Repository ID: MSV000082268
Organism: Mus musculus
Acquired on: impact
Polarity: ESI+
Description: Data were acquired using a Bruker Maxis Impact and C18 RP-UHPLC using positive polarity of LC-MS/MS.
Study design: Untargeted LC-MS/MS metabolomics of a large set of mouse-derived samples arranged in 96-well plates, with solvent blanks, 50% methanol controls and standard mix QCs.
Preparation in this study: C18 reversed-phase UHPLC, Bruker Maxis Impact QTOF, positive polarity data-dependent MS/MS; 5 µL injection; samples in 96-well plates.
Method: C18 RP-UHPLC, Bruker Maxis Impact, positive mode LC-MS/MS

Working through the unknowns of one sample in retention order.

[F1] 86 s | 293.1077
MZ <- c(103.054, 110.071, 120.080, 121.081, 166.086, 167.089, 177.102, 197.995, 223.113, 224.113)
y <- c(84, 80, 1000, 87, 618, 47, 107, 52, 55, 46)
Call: Small ions: 120.080 C8H10N+, 103.054 C8H7+. Commonly read as 120.080 (phenylalanine immonium), though other structures fit. Ranked ion formulas (unconfirmed): C13H17N4O2S+ 0.14.

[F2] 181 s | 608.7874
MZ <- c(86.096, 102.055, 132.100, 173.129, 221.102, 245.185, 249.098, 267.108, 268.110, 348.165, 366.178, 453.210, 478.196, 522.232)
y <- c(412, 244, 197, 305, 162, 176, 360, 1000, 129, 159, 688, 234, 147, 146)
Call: Small ions: 102.055 C4H8NO2+, 86.096 C5H12N+. Commonly read as 86.096 (leucine or isoleucine immonium), though other structures fit.

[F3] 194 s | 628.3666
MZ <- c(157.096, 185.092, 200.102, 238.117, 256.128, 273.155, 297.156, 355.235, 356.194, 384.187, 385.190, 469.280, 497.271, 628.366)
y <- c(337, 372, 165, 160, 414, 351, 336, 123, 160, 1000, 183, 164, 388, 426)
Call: Likely formula C28H49N7O9 ([M+H]+, ion C28H50N7O9+). Likely class: Polypeptides. (p = 0.89).
Fragment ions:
  628.366: C28H50N7O9+ (precursor)
  384.187: C16H26N5O6+
  356.194: C17H28N2O6+•
  297.156: C13H21N4O4+
  273.155: C11H21N4O4+
  256.128: C11H18N3O4+
  238.117: C9H14N6O2+•
  200.102: C8H14N3O3+
  185.092: C8H13N2O3+
  157.096: C7H13N2O2+

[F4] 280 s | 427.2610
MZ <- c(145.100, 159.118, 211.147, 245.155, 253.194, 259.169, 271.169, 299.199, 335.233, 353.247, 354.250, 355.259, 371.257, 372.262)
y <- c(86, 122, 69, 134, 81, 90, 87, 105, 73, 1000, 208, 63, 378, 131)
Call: Small ions: 145.100 C11H13+.

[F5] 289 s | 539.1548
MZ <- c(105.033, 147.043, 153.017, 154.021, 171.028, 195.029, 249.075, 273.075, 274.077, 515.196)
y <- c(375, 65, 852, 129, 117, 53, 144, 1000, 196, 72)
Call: Likely O=C(OCC1OC(Oc2cc(O)c3c(c2)OC(c2ccc(O)cc2)CC3=O)C(O)C(O)C1O)c1ccccc1 or a close isomer (C28H26O11, [M+H]+). Likely class: Flavonoids. (p = 0.71).
Fragment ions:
  273.075: C15H13O5+
  249.075: C13H13O5+
  195.029: C9H7O5+
  171.028: C7H7O5+
  153.017: C7H5O4+
  147.043: C9H7O2+
  105.033: C7H5O+
Structure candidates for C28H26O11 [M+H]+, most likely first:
  O=C(OCC1OC(Oc2cc(O)c3c(c2)OC(c2ccc(O)cc2)CC3=O)C(O)C(O)C1O)c1ccccc1 (0.71)
  other (0.29)
